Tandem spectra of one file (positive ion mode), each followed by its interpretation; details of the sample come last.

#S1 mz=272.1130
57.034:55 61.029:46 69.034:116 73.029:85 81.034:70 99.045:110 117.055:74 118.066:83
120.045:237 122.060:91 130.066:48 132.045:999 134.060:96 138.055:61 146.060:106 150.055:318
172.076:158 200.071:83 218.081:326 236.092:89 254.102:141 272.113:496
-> Likely O=C(O)c1ccccc1NCC(O)C(O)C(O)CO (C12H17NO6, [M+H]+). Likely class: Benzene and substituted derivatives. Collision energy 27.5.
Chance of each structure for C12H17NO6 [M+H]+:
O=C(O)c1ccccc1NCC(O)C(O)C(O)CO, p=73%
other, p=27%
Fragment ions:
57.034: C3H5O+
61.029: C2H5O2+
69.034: C4H5O+
73.029: C3H5O2+
81.034: C5H5O+
99.045: C5H7O2+
117.055: C5H9O3+
118.066: C8H8N+
120.045: C7H6NO+
122.060: C7H8NO+
130.066: C9H8N+
132.045: C8H6NO+
134.060: C8H8NO+
138.055: C7H8NO2+
146.060: C9H8NO+
150.055: C8H8NO2+
172.076: C11H10NO+
200.071: C12H10NO2+ (H8O4 lost)
218.081: C12H12NO3+ (3 H2O lost)
236.092: C12H14NO4+ (2 H2O lost)
254.102: C12H16NO5+ (H2O lost)
272.113: C12H18NO6+ precursor

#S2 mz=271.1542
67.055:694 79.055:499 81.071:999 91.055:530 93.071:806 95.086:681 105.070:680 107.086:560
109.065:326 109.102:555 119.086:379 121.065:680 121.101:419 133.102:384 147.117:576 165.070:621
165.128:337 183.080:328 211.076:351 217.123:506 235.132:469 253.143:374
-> Ion C14H23O5+, likely [M+H]+ of C14H22O5; structure open. Collision energy 27.5.
Fragment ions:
67.055: C5H7+
79.055: C6H7+
81.071: C6H9+
91.055: C7H7+
93.071: C7H9+
95.086: C7H11+
105.070: C8H9+
107.086: C8H11+
109.065: C7H9O+
109.102: C8H13+
119.086: C9H11+
121.065: C8H9O+
121.101: C9H13+
133.102: C10H13+
147.117: C11H15+
165.128: C11H17O+
183.080: C13H11O+ (CH12O4 lost)
217.123: C14H17O2+ (3 H2O lost)

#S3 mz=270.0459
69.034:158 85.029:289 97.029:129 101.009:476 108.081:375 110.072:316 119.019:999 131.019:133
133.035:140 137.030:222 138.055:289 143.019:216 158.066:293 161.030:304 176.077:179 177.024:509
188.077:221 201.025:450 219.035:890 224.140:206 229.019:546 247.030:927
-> No confident match or formula. Collision energy 27.5.

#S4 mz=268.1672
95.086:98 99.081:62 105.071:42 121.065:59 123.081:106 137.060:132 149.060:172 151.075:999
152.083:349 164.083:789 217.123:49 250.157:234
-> Mass differences fit H2O to 250.157. Candidate ion formulas, none certain: C11H27NO4P+ (55% of fragment height). Top candidate: [M+H]+ of C11H26NO4P. Assuming C11H27NO4P+: fragment formulas: 250.157 C11H25NO3P+, 123.081 C8H11O+, 121.065 C8H9O+, 105.071 C8H9+, 99.081 C6H11O+, 95.086 C7H11+. Collision energy 27.5.

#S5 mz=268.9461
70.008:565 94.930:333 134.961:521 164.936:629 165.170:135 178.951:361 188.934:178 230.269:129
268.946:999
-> Likely inorganic or metal-containing ion. Collision energy 27.5.

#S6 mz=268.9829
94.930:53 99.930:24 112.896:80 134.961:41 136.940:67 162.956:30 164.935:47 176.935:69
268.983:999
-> Likely inorganic or metal-containing ion. Collision energy 27.5.

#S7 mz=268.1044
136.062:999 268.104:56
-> Likely Adenosine, Nc1ncnc2c1ncn2C1OC(CO)C(O)C1O (C10H13N5O4, [M+H]+). Collision energy 27.5.
Chance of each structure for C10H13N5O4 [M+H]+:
Adenosine, Nc1ncnc2c1ncn2C1OC(CO)C(O)C1O, p=83%
other, p=17%
Fragment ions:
136.062: C5H6N5+ protonated adenine
268.104: C10H14N5O4+ precursor

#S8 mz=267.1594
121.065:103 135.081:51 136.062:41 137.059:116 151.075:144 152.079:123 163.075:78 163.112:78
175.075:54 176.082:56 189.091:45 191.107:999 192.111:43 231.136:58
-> Ion C15H23O4+, likely [M+H]+ of C15H22O4; structure open. Collision energy 27.5.
Fragment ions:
121.065: C8H9O+
135.081: C9H11O+
151.075: C9H11O2+
163.075: C10H11O2+
163.112: C11H15O+
189.091: C12H13O2+ (C3H10O2 lost)
191.107: C12H15O2+ (C3H8O2 lost)

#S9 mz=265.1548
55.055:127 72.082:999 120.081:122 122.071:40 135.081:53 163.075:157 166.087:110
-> Likely Valylphenylalanine, CC(C)C(N)C(=O)NC(Cc1ccccc1)C(=O)O or a close isomer (C14H20N2O3, [M+H]+). Likely class: Carboxylic acids and derivatives. Collision energy 27.5.
Chance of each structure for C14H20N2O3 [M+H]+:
Valylphenylalanine, CC(C)C(N)C(=O)NC(Cc1ccccc1)C(=O)O, p=75%
other, p=25%
Fragment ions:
55.055: C4H7+
72.082: C4H10N+
120.081: C8H10N+
135.081: C9H11O+
163.075: C10H11O2+
166.087: C9H12NO2+ (C5H9NO lost)

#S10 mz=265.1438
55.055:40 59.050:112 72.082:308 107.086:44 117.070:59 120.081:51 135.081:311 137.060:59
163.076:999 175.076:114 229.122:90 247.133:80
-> Ion C15H21O4+, likely [M+H]+ of C15H20O4; structure open. Collision energy 27.5.
Fragment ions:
55.055: C4H7+
59.050: C3H7O+
107.086: C8H11+
117.070: C9H9+
135.081: C9H11O+
137.060: C8H9O2+
163.076: C10H11O2+
175.076: C11H11O2+ (C4H10O2 lost)
229.122: C15H17O2+ (2 H2O lost)
247.133: C15H19O3+ (H2O lost)

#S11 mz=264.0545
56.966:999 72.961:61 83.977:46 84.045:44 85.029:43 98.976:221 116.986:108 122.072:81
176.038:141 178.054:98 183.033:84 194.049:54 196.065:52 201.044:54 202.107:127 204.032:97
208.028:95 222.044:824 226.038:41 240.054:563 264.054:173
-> Likely calcium adduct ion: CaC11H14NO4+. Collision energy 27.5.

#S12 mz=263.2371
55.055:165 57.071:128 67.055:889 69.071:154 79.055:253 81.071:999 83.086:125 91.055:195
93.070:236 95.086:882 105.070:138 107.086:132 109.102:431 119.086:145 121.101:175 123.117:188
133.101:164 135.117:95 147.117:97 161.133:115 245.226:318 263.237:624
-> Composition C18H31O+; not identified further. Likely class: Fatty Acyls. Collision energy 27.5.
Fragment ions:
55.055: C4H7+
57.071: C4H9+
67.055: C5H7+
69.071: C5H9+
79.055: C6H7+
81.071: C6H9+
83.086: C6H11+
91.055: C7H7+
93.070: C7H9+
95.086: C7H11+
105.070: C8H9+
107.086: C8H11+
109.102: C8H13+
119.086: C9H11+
121.101: C9H13+
123.117: C9H15+
133.101: C10H13+
135.117: C10H15+
147.117: C11H15+
161.133: C12H17+
245.226: C18H29+ (H2O lost)
263.237: C18H31O+ precursor

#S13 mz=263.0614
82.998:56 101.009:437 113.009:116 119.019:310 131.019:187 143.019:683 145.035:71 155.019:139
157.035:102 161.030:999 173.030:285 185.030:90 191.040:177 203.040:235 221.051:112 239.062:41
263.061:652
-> Mass differences fit C2H2O to 221.051, C2H4O2 to 203.040, C5H8O4 to 131.019, C6H10O5 to 101.009. Collision energy 27.5.

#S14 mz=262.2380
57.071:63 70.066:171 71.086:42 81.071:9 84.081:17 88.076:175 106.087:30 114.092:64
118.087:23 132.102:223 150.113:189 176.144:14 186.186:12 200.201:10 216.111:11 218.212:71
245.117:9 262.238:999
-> Tentatively tris(2-hydroxyethyl)-octylazanium, CCCCCCCC[N+](CCO)(CCO)CCO (C14H32NO3, [M]+). Likely class: Organonitrogen compounds. Collision energy 27.5.
Chance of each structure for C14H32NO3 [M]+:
tris(2-hydroxyethyl)-octylazanium, CCCCCCCC[N+](CCO)(CCO)CCO, p=67%
other, p=33%
Fragment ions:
57.071: C4H9+
70.066: C4H8N+
71.086: C5H11+
81.071: C6H9+
84.081: C5H10N+
88.076: C4H10NO+
106.087: C4H12NO2+
114.092: C6H12NO+
118.087: C5H12NO2+
132.102: C6H14NO2+
150.113: C6H16NO3+
186.186: C11H24NO+ (C3H8O2 lost)
200.201: C12H26NO+ (C2H6O2 lost)
218.212: C12H28NO2+ (C2H4O lost)
262.238: C14H32NO3+ precursor

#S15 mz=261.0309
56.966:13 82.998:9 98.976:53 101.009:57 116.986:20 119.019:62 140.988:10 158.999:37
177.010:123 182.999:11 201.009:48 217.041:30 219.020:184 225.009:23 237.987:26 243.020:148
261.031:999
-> Mass differences fit H2O to 243.020, C2H2O to 219.020, CO2 to 217.041, C2H4O2 to 201.009. Collision energy 27.5.

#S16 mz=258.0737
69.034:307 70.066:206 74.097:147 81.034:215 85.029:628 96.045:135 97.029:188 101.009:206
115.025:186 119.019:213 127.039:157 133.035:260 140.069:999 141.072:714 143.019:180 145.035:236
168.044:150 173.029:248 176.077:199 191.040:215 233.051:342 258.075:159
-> By mass alone: 127.039 C6H7O3+, 97.029 C5H5O2+, 96.045 C5H6NO+, 85.029 C4H5O2+, 81.034 C5H5O+, 74.097 C4H12N+. Collision energy 27.5.

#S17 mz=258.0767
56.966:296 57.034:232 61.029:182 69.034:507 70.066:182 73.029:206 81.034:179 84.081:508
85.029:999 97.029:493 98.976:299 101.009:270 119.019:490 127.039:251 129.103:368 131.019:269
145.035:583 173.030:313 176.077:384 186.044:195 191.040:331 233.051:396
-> By mass alone: 129.103 C6H13N2O+, 97.029 C5H5O2+, 85.029 C4H5O2+, 81.034 C5H5O+. Collision energy 27.5.

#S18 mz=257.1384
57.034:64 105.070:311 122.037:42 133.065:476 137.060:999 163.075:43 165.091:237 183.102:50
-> Tentatively 2-[4-(3-Hydroxypropyl)-2-methoxyphenoxy]-1,3-propanediol, COc1cc(CCCO)ccc1OC(CO)CO (C13H20O5, [M+H]+). Likely class: Phenol ethers. Collision energy 27.5.
Chance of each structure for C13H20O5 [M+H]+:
2-[4-(3-Hydroxypropyl)-2-methoxyphenoxy]-1,3-propanediol, COc1cc(CCCO)ccc1OC(CO)CO, p=65%
other, p=35%
Fragment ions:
57.034: C3H5O+
105.070: C8H9+
133.065: C9H9O+
137.060: C8H9O2+
163.075: C10H11O2+ (C3H10O3 lost)
165.091: C10H13O2+ (C3H8O3 lost)
183.102: C10H15O3+ (C3H6O2 lost)

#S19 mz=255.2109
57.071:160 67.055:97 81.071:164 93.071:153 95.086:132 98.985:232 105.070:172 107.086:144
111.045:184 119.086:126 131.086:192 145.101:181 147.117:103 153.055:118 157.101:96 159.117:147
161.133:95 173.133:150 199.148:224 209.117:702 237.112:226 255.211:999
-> Tentative composition C19H27+. The call may need more than this one scan. Collision energy 27.5.
Chance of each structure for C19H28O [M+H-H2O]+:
18-Norabieta-8,11,13-trien-4-ol, CC(C)c1ccc2c(c1)CCC1C(C)(O)CCCC21C, p=8%
CC(C)c1ccc2c(c1)CCC1C(C)(C)CCCC21O (in silico), p=3%
other, p=89%
Fragment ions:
57.071: C4H9+
67.055: C5H7+
81.071: C6H9+
93.071: C7H9+
95.086: C7H11+
105.070: C8H9+
107.086: C8H11+
119.086: C9H11+
131.086: C10H11+
145.101: C11H13+
147.117: C11H15+
157.101: C12H13+ (C7H14 lost)
159.117: C12H15+ (C7H12 lost)
161.133: C12H17+ (C7H10 lost)
173.133: C13H17+ (C6H10 lost)
199.148: C15H19+ (C4H8 lost)
255.211: C19H27+ precursor

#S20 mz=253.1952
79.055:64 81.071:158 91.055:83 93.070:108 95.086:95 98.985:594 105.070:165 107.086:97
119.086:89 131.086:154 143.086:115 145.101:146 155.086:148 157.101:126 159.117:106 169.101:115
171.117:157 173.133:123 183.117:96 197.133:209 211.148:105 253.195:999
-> Tentative composition C19H25+. Collision energy 27.5.
Fragment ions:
79.055: C6H7+
81.071: C6H9+
91.055: C7H7+
93.070: C7H9+
95.086: C7H11+
105.070: C8H9+
107.086: C8H11+
119.086: C9H11+
131.086: C10H11+
143.086: C11H11+
145.101: C11H13+
155.086: C12H11+ (C7H14 lost)
157.101: C12H13+ (C7H12 lost)
159.117: C12H15+ (C7H10 lost)
169.101: C13H13+ (C6H12 lost)
171.117: C13H15+ (C6H10 lost)
173.133: C13H17+ (C6H8 lost)
183.117: C14H15+ (C5H10 lost)
197.133: C15H17+ (C4H8 lost)
211.148: C16H19+ (C3H6 lost)
253.195: C19H25+ precursor

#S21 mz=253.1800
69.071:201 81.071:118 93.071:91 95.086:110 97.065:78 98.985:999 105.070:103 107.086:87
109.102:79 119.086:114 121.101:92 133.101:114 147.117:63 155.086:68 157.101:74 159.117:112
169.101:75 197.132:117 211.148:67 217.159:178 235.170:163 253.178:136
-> Composition C15H25O3+; not identified further. Collision energy 27.5.
Fragment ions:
69.071: C5H9+
81.071: C6H9+
93.071: C7H9+
95.086: C7H11+
97.065: C6H9O+
105.070: C8H9+
107.086: C8H11+
109.102: C8H13+
119.086: C9H11+
121.101: C9H13+
133.101: C10H13+
147.117: C11H15+
155.086: C12H11+ (C3H14O3 lost)
157.101: C12H13+ (C3H12O3 lost)
159.117: C12H15+ (C3H10O3 lost)
169.101: C13H13+ (C2H12O3 lost)
217.159: C15H21O+ (2 H2O lost)
235.170: C15H23O2+ (H2O lost)
253.178: C15H25O3+ precursor

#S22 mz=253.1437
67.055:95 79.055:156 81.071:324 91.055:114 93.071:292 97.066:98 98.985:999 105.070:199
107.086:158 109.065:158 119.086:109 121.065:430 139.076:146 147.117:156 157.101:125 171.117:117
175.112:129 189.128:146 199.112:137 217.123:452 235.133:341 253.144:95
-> Composition C14H21O4+; not identified further. Collision energy 27.5.
Fragment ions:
67.055: C5H7+
79.055: C6H7+
81.071: C6H9+
91.055: C7H7+
93.071: C7H9+
97.066: C6H9O+
105.070: C8H9+
107.086: C8H11+
109.065: C7H9O+
119.086: C9H11+
121.065: C8H9O+
139.076: C8H11O2+
147.117: C11H15+
157.101: C12H13+ (C2H8O4 lost)
171.117: C13H15+ (CH6O4 lost)
175.112: C12H15O+ (C2H6O3 lost)
189.128: C13H17O+ (CH2O2 + H2O lost)
199.112: C14H15O+ (3 H2O lost)
217.123: C14H17O2+ (2 H2O lost)
235.133: C14H19O3+ (H2O lost)
253.144: C14H21O4+ precursor

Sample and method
Organism listed for the study: Helianthus annuus
Instrument: Q Exactive
Dataset: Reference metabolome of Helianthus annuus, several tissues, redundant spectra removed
